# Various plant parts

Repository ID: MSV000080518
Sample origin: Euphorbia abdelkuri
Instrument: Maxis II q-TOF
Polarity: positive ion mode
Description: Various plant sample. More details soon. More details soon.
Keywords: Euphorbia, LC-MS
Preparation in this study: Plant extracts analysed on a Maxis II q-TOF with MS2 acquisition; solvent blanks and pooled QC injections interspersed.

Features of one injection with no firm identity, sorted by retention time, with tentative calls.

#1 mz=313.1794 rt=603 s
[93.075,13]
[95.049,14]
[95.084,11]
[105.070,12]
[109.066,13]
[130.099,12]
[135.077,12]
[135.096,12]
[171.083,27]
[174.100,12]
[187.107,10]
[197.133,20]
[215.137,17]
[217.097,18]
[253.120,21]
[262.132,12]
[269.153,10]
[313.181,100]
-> Composition C20H25O3+; not identified further. This scan alone may not settle the call.

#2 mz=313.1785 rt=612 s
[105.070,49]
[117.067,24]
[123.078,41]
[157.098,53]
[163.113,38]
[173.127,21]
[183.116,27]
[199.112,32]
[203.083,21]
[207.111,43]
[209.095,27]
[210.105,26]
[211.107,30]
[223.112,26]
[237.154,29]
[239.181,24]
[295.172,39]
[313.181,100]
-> Composition C20H25O3+; not identified further.
Peak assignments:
  105.070 C8H9+
  123.078 C8H11O+
  163.113 C11H15O+
  183.116 C14H15+
  199.112 C14H15O+
  209.095 C15H13O+
  223.112 C16H15O+ loss of C4H10O2
  239.181 C18H23+ loss of C2H2O3
  295.172 C20H23O2+ loss of H2O
  313.181 C20H25O3+ (precursor)

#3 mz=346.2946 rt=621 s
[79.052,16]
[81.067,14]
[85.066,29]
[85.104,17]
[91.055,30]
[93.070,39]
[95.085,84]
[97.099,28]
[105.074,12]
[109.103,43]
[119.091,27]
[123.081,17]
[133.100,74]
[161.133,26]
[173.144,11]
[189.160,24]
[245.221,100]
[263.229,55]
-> Composition C19H40NO4+; not identified further. This scan alone may not settle the call. Much of the strong signal is not assigned to this ion.

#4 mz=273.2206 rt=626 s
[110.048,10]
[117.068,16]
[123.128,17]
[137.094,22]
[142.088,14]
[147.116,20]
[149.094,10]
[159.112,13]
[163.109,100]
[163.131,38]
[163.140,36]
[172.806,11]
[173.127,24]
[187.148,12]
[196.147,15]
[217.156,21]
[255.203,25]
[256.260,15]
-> Precursor loses C4H8 to 217.156.

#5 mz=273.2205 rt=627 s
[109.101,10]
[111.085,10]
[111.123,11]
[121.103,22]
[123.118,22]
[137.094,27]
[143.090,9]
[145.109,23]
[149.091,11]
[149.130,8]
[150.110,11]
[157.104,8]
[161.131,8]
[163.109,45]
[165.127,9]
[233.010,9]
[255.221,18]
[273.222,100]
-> Composition C19H29O+; not identified further. This scan alone may not settle the call.

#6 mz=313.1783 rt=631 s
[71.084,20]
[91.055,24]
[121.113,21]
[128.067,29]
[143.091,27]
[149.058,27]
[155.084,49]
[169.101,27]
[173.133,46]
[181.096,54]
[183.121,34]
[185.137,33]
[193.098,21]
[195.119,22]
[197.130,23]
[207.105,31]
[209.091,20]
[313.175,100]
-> Ion formula probably C20H25O3+. Much of the strong signal is not assigned to this ion.

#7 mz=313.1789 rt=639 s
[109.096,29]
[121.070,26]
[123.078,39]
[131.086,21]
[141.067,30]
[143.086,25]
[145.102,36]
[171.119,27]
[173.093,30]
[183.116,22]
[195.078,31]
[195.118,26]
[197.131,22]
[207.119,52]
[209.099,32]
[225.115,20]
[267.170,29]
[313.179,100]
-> Ion formula probably C20H25O3+. This scan alone may not settle the call. Much of the strong signal is not assigned to this ion.

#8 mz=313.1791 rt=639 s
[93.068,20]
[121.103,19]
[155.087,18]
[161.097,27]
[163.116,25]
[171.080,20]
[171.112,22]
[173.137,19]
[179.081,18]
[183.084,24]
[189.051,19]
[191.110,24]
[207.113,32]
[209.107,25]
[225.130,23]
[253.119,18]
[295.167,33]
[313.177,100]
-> Ion formula probably C20H25O3+. Much of the strong signal is not assigned to this ion.

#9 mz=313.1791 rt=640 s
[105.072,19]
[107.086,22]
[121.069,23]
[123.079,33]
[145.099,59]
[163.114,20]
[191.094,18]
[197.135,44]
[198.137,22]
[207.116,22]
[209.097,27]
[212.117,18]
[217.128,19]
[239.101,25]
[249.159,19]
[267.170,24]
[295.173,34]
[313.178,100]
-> Ion formula probably C20H25O3+. This scan alone may not settle the call. Much of the strong signal is not assigned to this ion.

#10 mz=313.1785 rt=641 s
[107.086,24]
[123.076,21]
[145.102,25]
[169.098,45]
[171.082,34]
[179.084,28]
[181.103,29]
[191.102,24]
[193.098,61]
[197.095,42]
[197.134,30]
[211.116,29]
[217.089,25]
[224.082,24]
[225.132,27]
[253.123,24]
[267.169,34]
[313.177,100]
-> Ion formula probably C20H25O3+. Much of the strong signal is not assigned to this ion.

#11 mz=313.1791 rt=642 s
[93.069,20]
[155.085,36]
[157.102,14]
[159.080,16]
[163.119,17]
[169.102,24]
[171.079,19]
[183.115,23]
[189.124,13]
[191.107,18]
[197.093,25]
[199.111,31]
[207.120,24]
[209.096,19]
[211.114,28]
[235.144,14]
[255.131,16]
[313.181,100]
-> Tentatively trenbolone acetate, CC(=O)OC1CCC2C3CCC4=CC(=O)CCC4=C3C=CC12C or a related isomer (C20H24O3, [M+H]+).

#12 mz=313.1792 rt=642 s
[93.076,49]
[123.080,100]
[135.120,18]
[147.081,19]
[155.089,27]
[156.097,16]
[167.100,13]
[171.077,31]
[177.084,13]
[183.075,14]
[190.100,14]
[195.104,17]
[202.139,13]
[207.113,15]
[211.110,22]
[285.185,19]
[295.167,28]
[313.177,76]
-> Ion formula probably C20H25O3+. This scan alone may not settle the call.

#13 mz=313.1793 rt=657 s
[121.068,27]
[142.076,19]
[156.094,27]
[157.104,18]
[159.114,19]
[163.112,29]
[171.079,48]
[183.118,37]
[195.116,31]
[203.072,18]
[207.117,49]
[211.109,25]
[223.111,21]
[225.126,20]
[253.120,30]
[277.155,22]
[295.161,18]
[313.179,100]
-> Composition C20H25O3+; not identified further. This scan alone may not settle the call.
Peak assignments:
  163.112 C11H15O+
  171.079 C12H11O+
  183.118 C14H15+
  195.116 C15H15+
  203.072 C12H11O3+
  207.117 C16H15+
  223.111 C16H15O+ loss of C4H10O2
  225.126 C16H17O+ loss of C4H8O2
  253.120 C17H17O2+ loss of C3H8O
  277.155 C20H21O+ loss of 2 H2O
  313.179 C20H25O3+ (precursor)

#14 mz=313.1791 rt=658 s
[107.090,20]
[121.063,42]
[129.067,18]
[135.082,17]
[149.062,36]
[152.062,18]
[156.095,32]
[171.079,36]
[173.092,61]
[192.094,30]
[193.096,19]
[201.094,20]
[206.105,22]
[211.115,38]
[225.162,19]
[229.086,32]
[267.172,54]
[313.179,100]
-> Ion C20H25O3+, likely [M+H]+ of C20H24O3; structure open.

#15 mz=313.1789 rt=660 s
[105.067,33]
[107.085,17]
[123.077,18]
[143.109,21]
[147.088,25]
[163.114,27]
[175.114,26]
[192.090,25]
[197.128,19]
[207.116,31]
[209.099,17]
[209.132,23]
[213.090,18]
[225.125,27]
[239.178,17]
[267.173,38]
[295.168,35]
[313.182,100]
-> Composition C20H25O3+; not identified further. Much of the strong signal is not assigned to this ion.

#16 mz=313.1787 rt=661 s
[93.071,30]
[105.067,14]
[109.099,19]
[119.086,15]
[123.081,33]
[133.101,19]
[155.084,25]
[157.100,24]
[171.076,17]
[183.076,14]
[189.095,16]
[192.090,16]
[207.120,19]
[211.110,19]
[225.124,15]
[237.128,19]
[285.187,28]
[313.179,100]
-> Ion formula probably C20H25O3+.
Peak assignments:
  93.071 C7H9+
  109.099 C8H13+
  119.086 C9H11+
  123.081 C8H11O+
  133.101 C10H13+
  155.084 C12H11+
  157.100 C12H13+
  211.110 C15H15O+
  237.128 C17H17O+ loss of C3H8O2
  285.187 C19H25O2+ loss of CO
  313.179 C20H25O3+ (precursor)

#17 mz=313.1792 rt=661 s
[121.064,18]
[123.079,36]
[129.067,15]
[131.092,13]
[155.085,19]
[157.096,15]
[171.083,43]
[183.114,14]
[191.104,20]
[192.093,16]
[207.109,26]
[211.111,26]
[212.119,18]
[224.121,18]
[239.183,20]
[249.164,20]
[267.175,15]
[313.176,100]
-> Composition C20H25O3+; not identified further. This scan alone may not settle the call.
Peak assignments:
  121.064 C8H9O+
  123.079 C8H11O+
  155.085 C12H11+
  183.114 C14H15+
  191.104 C12H15O2+
  211.111 C15H15O+
  249.164 C19H21+ loss of CH2O2 + H2O
  267.175 C19H23O+ loss of CH2O2
  313.176 C20H25O3+ (precursor)

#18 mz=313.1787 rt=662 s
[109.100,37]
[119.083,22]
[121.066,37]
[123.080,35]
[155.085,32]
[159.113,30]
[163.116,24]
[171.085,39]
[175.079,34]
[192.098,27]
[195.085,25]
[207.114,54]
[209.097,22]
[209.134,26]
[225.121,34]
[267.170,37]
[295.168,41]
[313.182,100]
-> Composition C20H25O3+; not identified further.

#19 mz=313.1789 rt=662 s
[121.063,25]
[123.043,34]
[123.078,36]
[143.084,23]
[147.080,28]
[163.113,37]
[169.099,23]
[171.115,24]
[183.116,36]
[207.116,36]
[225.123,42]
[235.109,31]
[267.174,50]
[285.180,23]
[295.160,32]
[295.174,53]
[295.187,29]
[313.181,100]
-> Ion formula probably C20H25O3+.

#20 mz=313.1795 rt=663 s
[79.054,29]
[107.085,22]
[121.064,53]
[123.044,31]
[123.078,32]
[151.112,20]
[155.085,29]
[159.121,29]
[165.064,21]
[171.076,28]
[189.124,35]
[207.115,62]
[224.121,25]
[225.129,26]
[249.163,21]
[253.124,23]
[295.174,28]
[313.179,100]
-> Composition C20H25O3+; not identified further. This scan alone may not settle the call.
Peak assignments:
  79.054 C6H7+
  107.085 C8H11+
  121.064 C8H9O+
  123.044 C7H7O2+
  151.112 C10H15O+
  155.085 C12H11+
  207.115 C16H15+
  225.129 C16H17O+ loss of C4H8O2
  249.163 C19H21+ loss of CH2O2 + H2O
  253.124 C17H17O2+ loss of C3H8O
  313.179 C20H25O3+ (precursor)

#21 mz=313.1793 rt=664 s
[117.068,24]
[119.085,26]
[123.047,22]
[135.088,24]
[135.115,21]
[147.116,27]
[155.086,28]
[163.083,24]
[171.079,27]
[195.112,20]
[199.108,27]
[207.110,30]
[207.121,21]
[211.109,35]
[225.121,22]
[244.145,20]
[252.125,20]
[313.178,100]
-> Composition C20H25O3+; not identified further. This scan alone may not settle the call. Much of the strong signal is not assigned to this ion.

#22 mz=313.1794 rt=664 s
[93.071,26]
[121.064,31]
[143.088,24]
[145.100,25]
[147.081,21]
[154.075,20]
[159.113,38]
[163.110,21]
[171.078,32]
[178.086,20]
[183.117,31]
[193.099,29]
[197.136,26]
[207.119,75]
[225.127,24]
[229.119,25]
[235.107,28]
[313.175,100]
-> Low-mass fragments fit 93.071 C7H9+.

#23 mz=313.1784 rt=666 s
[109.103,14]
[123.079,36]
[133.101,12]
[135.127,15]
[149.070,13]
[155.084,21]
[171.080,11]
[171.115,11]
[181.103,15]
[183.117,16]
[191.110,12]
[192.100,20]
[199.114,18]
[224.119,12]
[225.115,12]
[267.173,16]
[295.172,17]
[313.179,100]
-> Ion C20H25O3+, likely [M+H]+ of C20H24O3; structure open.
Peak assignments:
  109.103 C8H13+
  123.079 C8H11O+
  133.101 C10H13+
  155.084 C12H11+
  171.080 C12H11O+
  171.115 C13H15+
  183.117 C14H15+
  199.114 C14H15O+
  267.173 C19H23O+ loss of CH2O2
  295.172 C20H23O2+ loss of H2O
  313.179 C20H25O3+ (precursor)

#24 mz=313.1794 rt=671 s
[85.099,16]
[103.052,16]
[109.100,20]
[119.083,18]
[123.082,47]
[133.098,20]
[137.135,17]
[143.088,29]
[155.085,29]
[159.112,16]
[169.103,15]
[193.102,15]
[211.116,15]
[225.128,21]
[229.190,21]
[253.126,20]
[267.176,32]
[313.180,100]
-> Composition C20H25O3+; not identified further. This scan alone may not settle the call.

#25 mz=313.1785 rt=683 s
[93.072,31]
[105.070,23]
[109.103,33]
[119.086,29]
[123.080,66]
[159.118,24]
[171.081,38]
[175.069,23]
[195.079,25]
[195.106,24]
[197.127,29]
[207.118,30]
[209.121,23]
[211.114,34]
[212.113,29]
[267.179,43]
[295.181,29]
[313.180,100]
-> Ion formula probably C20H25O3+. Much of the strong signal is not assigned to this ion.
